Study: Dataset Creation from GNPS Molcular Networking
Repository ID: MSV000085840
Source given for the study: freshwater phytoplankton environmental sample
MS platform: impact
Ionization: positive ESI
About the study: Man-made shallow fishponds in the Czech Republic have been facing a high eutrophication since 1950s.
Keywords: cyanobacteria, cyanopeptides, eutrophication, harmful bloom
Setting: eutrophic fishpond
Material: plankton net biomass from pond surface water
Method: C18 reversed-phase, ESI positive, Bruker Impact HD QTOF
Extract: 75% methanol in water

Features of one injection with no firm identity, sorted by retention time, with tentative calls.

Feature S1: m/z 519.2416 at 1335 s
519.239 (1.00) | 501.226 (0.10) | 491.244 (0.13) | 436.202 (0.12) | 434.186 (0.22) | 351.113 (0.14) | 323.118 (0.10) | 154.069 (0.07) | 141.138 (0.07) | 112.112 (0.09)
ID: Neutral losses: H2O to 501.226, CO to 491.244. Small ions: 141.138 C8H17N2+, 112.112 C7H14N+. Candidate ion formulas, none certain: C23H39N2O9S+ (score 0.33, explains 84%).

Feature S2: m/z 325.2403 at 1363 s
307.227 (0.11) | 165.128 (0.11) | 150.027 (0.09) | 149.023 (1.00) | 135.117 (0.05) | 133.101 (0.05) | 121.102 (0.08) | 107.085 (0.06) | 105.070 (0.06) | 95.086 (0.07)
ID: Ion formula C19H33O4+; adduct and structure open.

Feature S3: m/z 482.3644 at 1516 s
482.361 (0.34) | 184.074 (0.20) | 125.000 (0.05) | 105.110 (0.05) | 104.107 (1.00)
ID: Probably LPC O-16:0, C24H52NO6P, as [M+H]+.
Peaks:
  m/z 104.107 C5H14NO+
  m/z 125.000 C2H6O4P+
  m/z 184.074 C5H15NO4P+
  m/z 482.361 C24H53NO6P+ (precursor)

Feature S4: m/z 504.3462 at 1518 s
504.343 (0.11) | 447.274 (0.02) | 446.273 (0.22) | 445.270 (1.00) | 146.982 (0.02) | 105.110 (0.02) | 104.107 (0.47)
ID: Tentatively the lipid LPC O-16:0 (C24H52NO6P, [M+Na]+).
Peaks:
  m/z 104.107 C5H14NO+
  m/z 445.270 C21H43NaO6P+
  m/z 504.343 C24H52NNaO6P+ (precursor)

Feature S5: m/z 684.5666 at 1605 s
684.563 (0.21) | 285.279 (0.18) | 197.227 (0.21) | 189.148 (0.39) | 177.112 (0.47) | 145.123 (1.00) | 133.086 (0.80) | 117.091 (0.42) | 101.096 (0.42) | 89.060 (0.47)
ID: Best ion formula, uncertain: C36H78NO10+. This spectrum alone may not be enough to confirm it.
Peaks:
  m/z 101.096 C6H13O+
  m/z 117.091 C6H13O2+
  m/z 145.123 C8H17O2+
  m/z 189.148 C10H21O3+
  m/z 197.227 C14H29+
  m/z 285.279 C18H37O2+
  m/z 684.563 C36H78NO10+ (precursor)
Candidates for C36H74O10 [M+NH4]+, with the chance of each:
  CCCCCCCCCCCCCCCCCCOCCOCCOCCOCCOCCOCCOCCOCCOCCO 0.19
  none of these 0.81

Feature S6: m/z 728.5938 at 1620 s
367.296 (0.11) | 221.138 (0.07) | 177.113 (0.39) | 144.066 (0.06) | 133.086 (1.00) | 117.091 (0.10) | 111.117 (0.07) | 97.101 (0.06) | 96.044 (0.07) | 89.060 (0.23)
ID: [M+NH4]+ of C38H78O11; a weak lead is CCCCCCCCCCCCCCCCCCOCCOCCOCCOCCOCCOCCOCCOCCOCCOCCO or something close to it. Class: Organooxygen compounds.
Peaks:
  m/z 97.101 C7H13+
  m/z 111.117 C8H15+
  m/z 117.091 C6H13O2+
Candidates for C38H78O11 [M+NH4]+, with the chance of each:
  CCCCCCCCCCCCCCCCCCOCCOCCOCCOCCOCCOCCOCCOCCOCCOCCO 0.59
  none of these 0.41

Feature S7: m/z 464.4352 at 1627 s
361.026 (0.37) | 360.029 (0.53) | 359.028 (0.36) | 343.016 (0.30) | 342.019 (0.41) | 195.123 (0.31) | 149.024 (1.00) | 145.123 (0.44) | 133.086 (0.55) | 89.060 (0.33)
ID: Ion C26H58NO5+, likely [M+NH4]+ of C26H54O5; structure open.

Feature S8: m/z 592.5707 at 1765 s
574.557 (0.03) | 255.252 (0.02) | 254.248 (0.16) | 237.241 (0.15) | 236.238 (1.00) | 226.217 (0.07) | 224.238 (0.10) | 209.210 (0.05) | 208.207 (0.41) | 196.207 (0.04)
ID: Tentatively the lipid Cer 38:2;O2 (C38H73NO3, [M+H]+).
Peaks:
  m/z 208.207 C14H26N+
  m/z 224.238 C15H30N+
  m/z 226.217 C14H28NO+
  m/z 236.238 C16H30N+
  m/z 254.248 C16H32NO+

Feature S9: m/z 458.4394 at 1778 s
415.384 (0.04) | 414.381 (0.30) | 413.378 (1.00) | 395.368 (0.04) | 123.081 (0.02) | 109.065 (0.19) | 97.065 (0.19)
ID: Neutral losses: C2H7N to 413.378. Candidate ion formulas, none certain: C31H56NO+ (score 0.84, explains 68%). Top candidate: [M+H]+ of C31H55NO. If C31H56NO+: peaks explained: 413.378 C29H49O+, 395.368 C29H47+, 109.065 C7H9O+, 97.065 C6H9O+.

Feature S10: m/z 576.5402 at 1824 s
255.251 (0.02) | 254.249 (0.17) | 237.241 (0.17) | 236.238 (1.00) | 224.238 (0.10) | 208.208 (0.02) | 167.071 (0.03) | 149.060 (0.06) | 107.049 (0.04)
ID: Tentatively the lipid Cer 37:3;O2 (C37H69NO3, [M+H]+).
Peaks:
  m/z 149.060 C9H9O2+
  m/z 224.238 C15H30N+
  m/z 236.238 C16H30N+
  m/z 254.249 C16H32NO+

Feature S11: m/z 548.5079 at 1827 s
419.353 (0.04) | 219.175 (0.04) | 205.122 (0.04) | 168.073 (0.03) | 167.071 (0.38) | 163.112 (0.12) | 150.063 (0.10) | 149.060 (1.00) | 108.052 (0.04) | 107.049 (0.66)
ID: [M+NH4]+ of C35H62O3; probably Irganox 1076, CCCCCCCCCCCCCCCCCCOC(=O)CCc1cc(C(C)(C)C)c(O)c(C(C)(C)C)c1 or a near isomer. Class: Fatty Acyls.
Peaks:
  m/z 107.049 C7H7O+
  m/z 149.060 C9H9O2+
  m/z 163.112 C11H15O+
  m/z 167.071 C9H11O3+
  m/z 205.122 C13H17O2+
  m/z 219.175 C15H23O+
  m/z 419.353 C27H47O3+
Candidates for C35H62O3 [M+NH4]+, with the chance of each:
  Irganox 1076, CCCCCCCCCCCCCCCCCCOC(=O)CCc1cc(C(C)(C)C)c(O)c(C(C)(C)C)c1 0.81
  none of these 0.19

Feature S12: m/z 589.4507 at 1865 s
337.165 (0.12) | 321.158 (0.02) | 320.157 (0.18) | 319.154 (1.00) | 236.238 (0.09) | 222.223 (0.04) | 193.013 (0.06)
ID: Ion C36H61O6+, likely [M+H]+ of C36H60O6; structure open. Class: Benzene and substituted derivatives.
Peaks:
  m/z 193.013 C9H5O5+
  m/z 319.154 C18H23O5+
  m/z 337.165 C18H25O6+
Candidates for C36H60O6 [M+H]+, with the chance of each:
  trinonyl benzene-1,2,4-tricarboxylate, CCCCCCCCCOC(=O)c1ccc(C(=O)OCCCCCCCCC)c(C(=O)OCCCCCCCCC)c1 0.22
  tris(7-methyloctyl) benzene-1,2,4-tricarboxylate, CC(C)CCCCCCOC(=O)c1ccc(C(=O)OCCCCCCC(C)C)c(C(=O)OCCCCCCC(C)C)c1 0.17
  trinonyl benzene-1,2,3-tricarboxylate, CCCCCCCCCOC(=O)c1cccc(C(=O)OCCCCCCCCC)c1C(=O)OCCCCCCCCC 0.03
  none of these 0.58
